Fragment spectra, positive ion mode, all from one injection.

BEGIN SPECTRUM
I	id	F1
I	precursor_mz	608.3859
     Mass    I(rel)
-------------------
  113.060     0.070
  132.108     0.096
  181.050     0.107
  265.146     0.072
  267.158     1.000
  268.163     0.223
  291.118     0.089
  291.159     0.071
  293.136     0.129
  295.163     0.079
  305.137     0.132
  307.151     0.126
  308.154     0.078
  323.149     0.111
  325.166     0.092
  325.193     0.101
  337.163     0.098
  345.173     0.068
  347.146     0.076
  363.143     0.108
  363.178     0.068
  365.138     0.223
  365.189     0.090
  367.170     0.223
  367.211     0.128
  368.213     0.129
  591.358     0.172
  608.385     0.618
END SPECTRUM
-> Likely HO-PEG13-OH, OCCOCCOCCOCCOCCOCCOCCOCCOCCOCCOCCOCCOCCO (C26H54O14, [M+NH4]+). This scan alone may not settle the call. RT = 3.0 min.
Structure candidates for C26H54O14 [M+NH4]+, most likely first: HO-PEG13-OH, OCCOCCOCCOCCOCCOCCOCCOCCOCCOCCOCCOCCOCCO: 75%; none of these: 25%
Peak formulas, by exact mass: 113.060: C6H9O2+; 267.158: C15H23O4+; 291.159: C17H23O4+; 293.136: C16H21O5+; 305.137: C17H21O5+; 323.149: C17H23O6+; 325.193: C25H25+; 345.173: C13H29O10+; 591.358: C26H55O14+ (NH3 lost); 608.385: C26H58NO14+ (precursor)

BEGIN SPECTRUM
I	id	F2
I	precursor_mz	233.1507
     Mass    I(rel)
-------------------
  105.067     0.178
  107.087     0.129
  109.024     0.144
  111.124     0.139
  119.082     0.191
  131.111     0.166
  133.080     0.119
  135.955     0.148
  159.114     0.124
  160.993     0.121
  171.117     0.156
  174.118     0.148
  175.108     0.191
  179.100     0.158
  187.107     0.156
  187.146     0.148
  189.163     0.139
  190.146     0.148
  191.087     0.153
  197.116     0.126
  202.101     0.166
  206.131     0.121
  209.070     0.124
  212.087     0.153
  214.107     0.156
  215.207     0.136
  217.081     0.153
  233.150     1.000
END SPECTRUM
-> The ion is C13H22NaO2+. Another ion of the same compound would help confirm this. RT = 3.7 min

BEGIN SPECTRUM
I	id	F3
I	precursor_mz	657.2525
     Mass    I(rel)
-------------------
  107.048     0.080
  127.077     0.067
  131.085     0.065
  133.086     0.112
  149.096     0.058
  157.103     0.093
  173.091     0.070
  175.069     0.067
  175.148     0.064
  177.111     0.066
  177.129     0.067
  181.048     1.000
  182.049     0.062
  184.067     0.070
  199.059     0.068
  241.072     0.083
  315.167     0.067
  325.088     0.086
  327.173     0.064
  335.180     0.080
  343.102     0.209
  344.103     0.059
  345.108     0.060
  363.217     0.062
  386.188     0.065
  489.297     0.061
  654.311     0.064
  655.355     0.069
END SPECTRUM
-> Fragments with one fitting formula: 173.091 C7H13N2O3+, 131.085 C10H11+. No formula scored well. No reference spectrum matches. RT = 3.8 min

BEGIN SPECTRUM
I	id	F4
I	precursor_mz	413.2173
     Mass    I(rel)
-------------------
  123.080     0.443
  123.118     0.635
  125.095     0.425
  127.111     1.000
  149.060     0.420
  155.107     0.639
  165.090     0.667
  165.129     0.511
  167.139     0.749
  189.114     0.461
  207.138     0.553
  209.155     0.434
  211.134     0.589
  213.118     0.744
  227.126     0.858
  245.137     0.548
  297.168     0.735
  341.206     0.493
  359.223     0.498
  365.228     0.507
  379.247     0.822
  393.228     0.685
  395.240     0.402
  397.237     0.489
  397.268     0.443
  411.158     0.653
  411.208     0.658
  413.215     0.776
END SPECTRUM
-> Tentative composition C21H33O8+. Some main peaks are unassigned, so the spectrum may be mixed. RT = 4.2 min

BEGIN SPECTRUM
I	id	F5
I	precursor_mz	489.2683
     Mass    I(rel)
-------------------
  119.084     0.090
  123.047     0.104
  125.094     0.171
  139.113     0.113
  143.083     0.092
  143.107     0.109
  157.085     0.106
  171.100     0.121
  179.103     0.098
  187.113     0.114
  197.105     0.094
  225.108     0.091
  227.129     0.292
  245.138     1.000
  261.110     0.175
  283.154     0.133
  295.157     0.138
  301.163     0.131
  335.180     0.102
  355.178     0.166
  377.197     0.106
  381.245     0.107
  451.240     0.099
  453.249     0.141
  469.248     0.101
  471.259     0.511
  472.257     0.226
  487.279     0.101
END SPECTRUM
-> Tentative composition C24H41O10+. This scan alone may not settle the call. RT = 4.4 min.
Peak formulas, by exact mass: 143.107: C8H15O2+; 157.085: C8H13O3+; 171.100: C9H15O3+; 245.138: C12H21O5+; 261.110: C15H17O4+; 283.154: C15H23O5+; 301.163: C15H25O6+; 381.245: C18H37O8+; 471.259: C24H39O9+ (H2O lost)

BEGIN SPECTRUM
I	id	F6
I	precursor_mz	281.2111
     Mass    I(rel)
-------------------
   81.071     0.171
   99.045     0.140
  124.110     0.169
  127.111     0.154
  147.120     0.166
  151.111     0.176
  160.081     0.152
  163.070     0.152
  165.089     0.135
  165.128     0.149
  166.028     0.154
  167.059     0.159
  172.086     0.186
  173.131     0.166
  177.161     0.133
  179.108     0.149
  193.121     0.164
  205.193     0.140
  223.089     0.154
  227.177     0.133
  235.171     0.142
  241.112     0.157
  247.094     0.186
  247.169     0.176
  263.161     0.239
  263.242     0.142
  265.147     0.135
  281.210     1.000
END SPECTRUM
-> The ion is C17H29O3+. Some main peaks are unassigned, so the spectrum may be mixed. RT = 5.4 min

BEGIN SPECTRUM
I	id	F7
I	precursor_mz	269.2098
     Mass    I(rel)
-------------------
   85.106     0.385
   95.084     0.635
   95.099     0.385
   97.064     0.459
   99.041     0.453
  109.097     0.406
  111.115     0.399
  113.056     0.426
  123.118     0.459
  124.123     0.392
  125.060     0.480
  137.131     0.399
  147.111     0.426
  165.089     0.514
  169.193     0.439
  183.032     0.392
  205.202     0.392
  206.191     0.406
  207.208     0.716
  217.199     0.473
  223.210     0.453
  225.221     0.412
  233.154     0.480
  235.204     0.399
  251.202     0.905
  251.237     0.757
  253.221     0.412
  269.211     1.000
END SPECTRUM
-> The ion is C16H29O3+. This scan alone may not settle the call. Some main peaks are unassigned, so the spectrum may be mixed. RT = 6.3 min

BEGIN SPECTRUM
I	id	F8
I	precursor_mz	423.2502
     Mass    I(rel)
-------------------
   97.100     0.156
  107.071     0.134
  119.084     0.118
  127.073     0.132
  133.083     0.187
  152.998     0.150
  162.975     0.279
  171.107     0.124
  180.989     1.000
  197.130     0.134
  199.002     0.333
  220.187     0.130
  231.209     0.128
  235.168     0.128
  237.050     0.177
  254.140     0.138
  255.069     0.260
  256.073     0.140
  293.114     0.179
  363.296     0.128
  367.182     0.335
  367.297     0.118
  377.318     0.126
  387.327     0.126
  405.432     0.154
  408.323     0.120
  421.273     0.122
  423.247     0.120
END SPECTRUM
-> C20H40O7P+; most likely C20H39O7P as [M+H]+. No structure assigned. RT = 7.6 min

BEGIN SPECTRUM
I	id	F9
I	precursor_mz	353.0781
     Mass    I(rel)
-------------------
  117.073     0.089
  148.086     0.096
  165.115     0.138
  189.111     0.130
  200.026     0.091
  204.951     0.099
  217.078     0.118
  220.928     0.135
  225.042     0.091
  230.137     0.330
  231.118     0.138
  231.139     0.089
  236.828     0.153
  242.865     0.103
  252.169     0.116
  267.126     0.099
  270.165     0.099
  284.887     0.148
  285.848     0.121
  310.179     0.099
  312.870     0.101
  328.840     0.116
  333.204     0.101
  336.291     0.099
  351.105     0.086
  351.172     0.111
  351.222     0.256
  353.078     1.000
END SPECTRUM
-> Tentative composition C18H18KO5+. Another ion of the same compound would help confirm this. Some main peaks are unassigned, so the spectrum may be mixed. RT = 10.0 min

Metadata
Sample origin: Homo sapiens
Instrument: maXis
Study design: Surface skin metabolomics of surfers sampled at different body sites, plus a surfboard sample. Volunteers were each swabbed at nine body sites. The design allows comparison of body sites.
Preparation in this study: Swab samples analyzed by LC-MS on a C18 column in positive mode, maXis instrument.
Material: skin swab, nose
Method: C18 column, positive mode, maXis
Dataset: Surferbiome London
Tags: surferbiome, american gut
